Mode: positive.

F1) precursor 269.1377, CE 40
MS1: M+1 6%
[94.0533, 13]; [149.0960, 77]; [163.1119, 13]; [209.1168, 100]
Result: Ion formula probably C14H21O5+. Eluted at 657 s.
Assigned peaks: 149.0960 C10H13O+; 163.1119 C11H15O+; 209.1168 C12H17O3+ loss of C2H4O2

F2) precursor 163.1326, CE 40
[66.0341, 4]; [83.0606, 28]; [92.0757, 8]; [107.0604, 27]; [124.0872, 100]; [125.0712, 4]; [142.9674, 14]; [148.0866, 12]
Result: No confident formula. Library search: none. The spectrum may be mixed. Eluted at 771 s.

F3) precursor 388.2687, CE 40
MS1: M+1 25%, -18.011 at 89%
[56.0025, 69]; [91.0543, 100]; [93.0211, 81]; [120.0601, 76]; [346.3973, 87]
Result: Ion formula probably C20H38NO6+. Some main peaks are unassigned, so the spectrum may be mixed. Eluted at 646 s.

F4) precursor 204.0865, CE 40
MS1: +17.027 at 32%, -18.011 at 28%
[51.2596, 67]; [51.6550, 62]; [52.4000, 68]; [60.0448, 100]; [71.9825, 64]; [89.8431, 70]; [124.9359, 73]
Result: Ion formula probably C8H14NO5+. Some main peaks are unassigned, so the spectrum may be mixed. Eluted at 644 s.

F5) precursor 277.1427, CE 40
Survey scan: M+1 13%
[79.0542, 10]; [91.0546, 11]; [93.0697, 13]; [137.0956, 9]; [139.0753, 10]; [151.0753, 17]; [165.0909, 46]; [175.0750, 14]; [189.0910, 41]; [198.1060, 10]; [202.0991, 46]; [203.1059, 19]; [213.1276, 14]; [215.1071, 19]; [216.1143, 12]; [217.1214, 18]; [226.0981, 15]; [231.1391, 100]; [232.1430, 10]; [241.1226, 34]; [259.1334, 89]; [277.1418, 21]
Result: Likely formula C16H20O4 ([M+H]+, ion C16H21O4+). Eluted at 643 s.
Assigned peaks: 79.0542 C6H7+; 91.0546 C7H7+; 93.0697 C7H9+; 137.0956 C9H13O+; 139.0753 C8H11O2+; 151.0753 C9H11O2+; 165.0909 C10H13O2+; 175.0750 C11H11O2+; 189.0910 C12H13O2+ loss of C4H8O2; 202.0991 C13H14O2+•; 203.1059 C13H15O2+ loss of C3H6O2; 213.1276 C15H17O+ loss of CH2O2 + H2O; 215.1071 C14H15O2+ loss of C2H6O2; 216.1143 C14H16O2+•; 217.1214 C14H17O2+ loss of C2H4O2; 226.0981 C15H14O2+•; 241.1226 C16H17O2+ loss of 2 H2O; 259.1334 C16H19O3+ loss of H2O; 277.1418 precursor
Candidates, with the chance of each: CC1=C(C)C(=O)C(CCC2(C)CCC(=O)O2)=C(C)C1=O as [M+H]+ (0.21); CC(=CCC1=C(C)C(=O)C(C)=C(C)C1=O)CCC(=O)O as [M+H]+ (0.16); Tocopheronic acid, CC1=C(C)C(=O)C(CCC(C)(O)CCC(=O)O)=C(C)C1=O as [M+H-H2O]+ (0.07); not listed (0.56)

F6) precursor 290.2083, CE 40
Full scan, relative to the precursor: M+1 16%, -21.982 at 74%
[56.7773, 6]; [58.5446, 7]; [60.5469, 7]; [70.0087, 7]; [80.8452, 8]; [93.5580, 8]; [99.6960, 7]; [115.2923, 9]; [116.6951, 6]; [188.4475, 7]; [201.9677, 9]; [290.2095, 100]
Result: Composition C16H29NNaO2+; not identified further. This ion alone may not settle the call. Eluted at 761 s.

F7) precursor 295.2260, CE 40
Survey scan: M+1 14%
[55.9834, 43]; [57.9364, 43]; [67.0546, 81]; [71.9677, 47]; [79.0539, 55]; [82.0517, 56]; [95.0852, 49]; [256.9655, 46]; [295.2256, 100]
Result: Composition C18H31O3+; not identified further. This scan alone may not settle the call. Eluted at 696 s.

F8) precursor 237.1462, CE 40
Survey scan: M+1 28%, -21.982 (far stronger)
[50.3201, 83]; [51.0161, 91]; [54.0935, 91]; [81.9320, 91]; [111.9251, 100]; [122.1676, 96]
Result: Composition C12H22NaO3+; not identified further. This ion alone may not settle the call. Some main peaks are unassigned, so the spectrum may be mixed. Eluted at 676 s.

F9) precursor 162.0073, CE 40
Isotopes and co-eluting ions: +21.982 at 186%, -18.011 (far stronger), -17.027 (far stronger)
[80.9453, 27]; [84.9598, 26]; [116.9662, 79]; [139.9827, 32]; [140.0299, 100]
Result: Reads as inorganic or metal-containing ion. Eluted at 598 s.

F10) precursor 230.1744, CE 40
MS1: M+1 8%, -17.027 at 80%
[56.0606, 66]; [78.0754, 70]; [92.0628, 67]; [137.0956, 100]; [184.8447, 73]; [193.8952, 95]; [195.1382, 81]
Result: Composition C12H24NO3+; not identified further. Eluted at 637 s.

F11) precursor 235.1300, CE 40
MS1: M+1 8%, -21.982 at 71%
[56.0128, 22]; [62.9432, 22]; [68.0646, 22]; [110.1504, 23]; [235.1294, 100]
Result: Composition C12H20NaO3+; not identified further. This ion alone may not settle the call. Eluted at 636 s.

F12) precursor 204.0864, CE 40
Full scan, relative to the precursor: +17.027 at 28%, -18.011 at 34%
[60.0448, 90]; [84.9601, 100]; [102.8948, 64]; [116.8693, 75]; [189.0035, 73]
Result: Ion formula probably C8H14NO5+. Possibly formed in the source. Some main peaks are unassigned, so the spectrum may be mixed. Eluted at 619 s.

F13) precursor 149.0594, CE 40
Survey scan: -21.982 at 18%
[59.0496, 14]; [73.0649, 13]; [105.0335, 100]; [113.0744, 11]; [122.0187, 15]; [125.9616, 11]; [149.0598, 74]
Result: Tentatively Cinnamic acid, O=C(O)C=Cc1ccccc1 (C9H8O2, [M+H]+). Eluted at 587 s.
Assigned peaks: 105.0335 C7H5O+ loss of C2H4O; 149.0598 precursor
Candidates for C9H8O2 [M+H]+, with the chance of each: Cinnamic acid, O=C(O)C=Cc1ccccc1 (0.56); Vinyl benzoate, C=COC(=O)c1ccccc1 (0.13); not listed (0.31)

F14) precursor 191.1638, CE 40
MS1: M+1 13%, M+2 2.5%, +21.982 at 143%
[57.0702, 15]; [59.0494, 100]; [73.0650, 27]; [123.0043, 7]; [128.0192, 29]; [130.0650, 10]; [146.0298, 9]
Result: Likely formula C10H22O3 ([M+H]+, ion C10H23O3+). Class: Organooxygen compounds. Eluted at 611 s.
Assigned peaks: 57.0702 C4H9+; 59.0494 C3H7O+; 73.0650 C4H9O+
Candidates for C10H22O3 [M+H]+, with the chance of each: 1-(1-butoxypropan-2-yloxy)propan-2-ol, CCCCOCC(C)OCC(C)O (0.27); 2-(2-butoxypropoxy)propan-1-ol, CCCCOC(C)COC(C)CO (0.05); 3-(3-butoxypropoxy)propan-1-ol, CCCCOCCCOCCCO (in silico) (0.03); 1-(2-butoxypropoxy)propan-2-ol, CCCCOC(C)COCC(C)O (0.03); not listed (0.62)

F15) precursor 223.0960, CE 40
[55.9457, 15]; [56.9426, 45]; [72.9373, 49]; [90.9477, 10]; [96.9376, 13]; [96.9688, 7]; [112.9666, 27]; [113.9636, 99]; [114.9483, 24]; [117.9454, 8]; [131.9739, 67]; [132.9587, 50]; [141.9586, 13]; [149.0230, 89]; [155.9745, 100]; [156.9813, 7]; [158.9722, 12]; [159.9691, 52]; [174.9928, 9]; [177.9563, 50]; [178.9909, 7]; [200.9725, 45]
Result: Likely formula C12H14O4 ([M+H]+, ion C12H15O4+). Some main peaks are unassigned, so the spectrum may be mixed. Eluted at 747 s.

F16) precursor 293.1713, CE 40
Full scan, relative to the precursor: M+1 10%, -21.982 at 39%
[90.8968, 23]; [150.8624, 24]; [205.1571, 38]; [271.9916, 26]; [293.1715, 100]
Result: Ion formula probably C15H26NaO4+. Eluted at 671 s.

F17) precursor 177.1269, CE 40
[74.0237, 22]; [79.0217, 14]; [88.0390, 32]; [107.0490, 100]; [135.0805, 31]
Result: Likely formula C12H16O ([M+H]+, ion C12H17O+). The spectrum may be mixed. Eluted at 717 s.
Assigned peaks: 107.0490 C7H7O+ loss of C5H10; 135.0805 C9H11O+ loss of C3H6

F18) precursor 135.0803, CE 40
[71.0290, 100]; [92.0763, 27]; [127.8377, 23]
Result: Ion formula probably C9H11O+. Some main peaks are unassigned, so the spectrum may be mixed. Eluted at 589 s.

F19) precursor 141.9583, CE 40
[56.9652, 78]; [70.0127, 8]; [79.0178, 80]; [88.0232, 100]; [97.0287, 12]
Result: No confident formula. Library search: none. Eluted at 613 s.

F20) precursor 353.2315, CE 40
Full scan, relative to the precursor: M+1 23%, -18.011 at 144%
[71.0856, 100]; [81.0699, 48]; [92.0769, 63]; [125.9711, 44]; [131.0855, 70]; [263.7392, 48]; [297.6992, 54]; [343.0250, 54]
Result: Ion formula probably C20H33O5+. Some main peaks are unassigned, so the spectrum may be mixed. Eluted at 625 s.

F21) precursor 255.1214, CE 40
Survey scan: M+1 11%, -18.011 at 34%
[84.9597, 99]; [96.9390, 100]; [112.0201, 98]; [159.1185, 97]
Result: Ion formula probably C13H19O5+. This scan alone may not settle the call. Some main peaks are unassigned, so the spectrum may be mixed. Eluted at 630 s.

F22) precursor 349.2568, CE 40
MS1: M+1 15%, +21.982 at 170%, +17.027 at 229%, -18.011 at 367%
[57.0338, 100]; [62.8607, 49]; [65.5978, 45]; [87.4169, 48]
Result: Ion formula probably C18H37O6+. This ion alone may not settle the call. Some main peaks are unassigned, so the spectrum may be mixed. Eluted at 660 s.

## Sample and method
Source: Canis lupus familiaris
MS platform: Thermo Q Exactive Orbitrap
Sample metadata: material: serum; chromatography: Reversed phase; ACE Excel 2 C18-PFP (100 x 2.1mm, 2um)
Dataset: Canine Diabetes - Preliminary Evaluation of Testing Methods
